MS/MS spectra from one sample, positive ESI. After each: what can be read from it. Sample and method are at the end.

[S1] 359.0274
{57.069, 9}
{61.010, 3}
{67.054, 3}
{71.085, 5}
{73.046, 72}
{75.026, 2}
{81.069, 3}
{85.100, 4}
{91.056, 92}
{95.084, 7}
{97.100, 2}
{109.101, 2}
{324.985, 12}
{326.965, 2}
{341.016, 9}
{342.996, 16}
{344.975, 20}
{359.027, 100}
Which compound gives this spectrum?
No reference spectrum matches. Formula: undetermined. By mass alone: 95.084 C7H11+, 71.085 C5H11+, 57.069 C4H9+. RT 210 s.

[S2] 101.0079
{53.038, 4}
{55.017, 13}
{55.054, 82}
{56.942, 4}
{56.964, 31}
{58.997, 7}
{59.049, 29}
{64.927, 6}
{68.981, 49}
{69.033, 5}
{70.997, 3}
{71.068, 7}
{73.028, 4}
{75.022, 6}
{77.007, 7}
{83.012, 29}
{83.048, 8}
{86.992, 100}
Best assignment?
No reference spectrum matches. Formula: undetermined. Precursor loses CH4O to 68.981. RT 211 s.

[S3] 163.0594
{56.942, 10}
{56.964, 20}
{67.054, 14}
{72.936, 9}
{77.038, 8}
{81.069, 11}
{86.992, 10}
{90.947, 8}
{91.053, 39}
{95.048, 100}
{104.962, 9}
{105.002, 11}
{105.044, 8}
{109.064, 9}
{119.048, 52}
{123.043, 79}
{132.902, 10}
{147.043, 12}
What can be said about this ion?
Best ion formula, uncertain: C6H11O5+. This ion alone may not settle the call. Much of the strong signal is not assigned to this ion. RT 211 s.

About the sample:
Source: Homo sapiens
Acquired on: Orbitrap Fusion Lumos
Group: suite 2 material A
Material: plasma (NIST RM 8231 suite)
Method: C18 HSS T3, positive mode
Extract: cold ethanol protein precipitation
Study: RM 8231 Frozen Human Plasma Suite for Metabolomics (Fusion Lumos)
